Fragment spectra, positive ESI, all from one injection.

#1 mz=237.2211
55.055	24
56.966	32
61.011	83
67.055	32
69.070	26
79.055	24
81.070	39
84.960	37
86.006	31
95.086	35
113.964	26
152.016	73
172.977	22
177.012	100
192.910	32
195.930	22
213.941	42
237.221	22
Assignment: Ion C16H29O+, likely [M+H]+ of C16H28O; structure open. Much of the strong signal is not assigned to this ion. Observed at 359 s.

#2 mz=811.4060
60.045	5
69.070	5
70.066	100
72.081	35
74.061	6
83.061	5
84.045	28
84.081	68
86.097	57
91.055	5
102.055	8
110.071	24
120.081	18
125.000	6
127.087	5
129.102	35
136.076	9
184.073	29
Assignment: Fragments with one fitting formula: 120.081 C8H10N+, 110.071 C5H8N3+, 102.055 C4H8NO2+, 86.097 C5H12N+, 84.081 C5H10N+, 84.045 C4H6NO+, 74.061 C3H8NO+, 72.081 C4H10N+, 70.066 C4H8N+. Possible markers: 120.081 (phenylalanine immonium), 110.071 (histidine immonium), 84.081 (lysine or pipecolate immonium). Observed at 362 s.

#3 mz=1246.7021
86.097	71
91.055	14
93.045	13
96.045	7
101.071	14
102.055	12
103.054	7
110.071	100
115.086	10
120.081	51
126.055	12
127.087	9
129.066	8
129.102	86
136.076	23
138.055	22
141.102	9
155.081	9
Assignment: Fragments with one fitting formula: 138.055 C7H8NO2+, 129.066 C5H9N2O2+, 126.055 C6H8NO2+, 120.081 C8H10N+, 115.086 C5H11N2O+, 110.071 C5H8N3+, 103.054 C8H7+, 102.055 C4H8NO2+, 101.071 C4H9N2O+, 96.045 C5H6NO+, 93.045 C5H5N2+, 91.055 C7H7+, 86.097 C5H12N+. Possible markers: 120.081 (phenylalanine immonium), 110.071 (histidine immonium), 86.097 (leucine or isoleucine immonium). Observed at 363 s.

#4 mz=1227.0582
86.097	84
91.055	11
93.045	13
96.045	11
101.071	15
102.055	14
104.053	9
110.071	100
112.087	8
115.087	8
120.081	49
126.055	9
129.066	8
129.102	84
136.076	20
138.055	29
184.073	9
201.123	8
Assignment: Fragments with one fitting formula: 136.076 C8H10NO+, 129.066 C5H9N2O2+, 126.055 C6H8NO2+, 120.081 C8H10N+, 115.087 C5H11N2O+, 112.087 C5H10N3+, 110.071 C5H8N3+, 102.055 C4H8NO2+, 101.071 C4H9N2O+, 96.045 C5H6NO+, 93.045 C5H5N2+, 91.055 C7H7+, 86.097 C5H12N+. Possible markers: 136.076 (tyrosine immonium), 120.081 (phenylalanine immonium), 110.071 (histidine immonium). Observed at 359 s.

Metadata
Organism or sample type: Mus musculus
Acquired on: Q Exactive
Latitude and longitude as deposited: 35.19 N, 97.44 W
Method: C8 column, positive mode, Q Exactive
Material: heart slices
Extract: methanol-water (1:1)
Treatment: carnitine
Project: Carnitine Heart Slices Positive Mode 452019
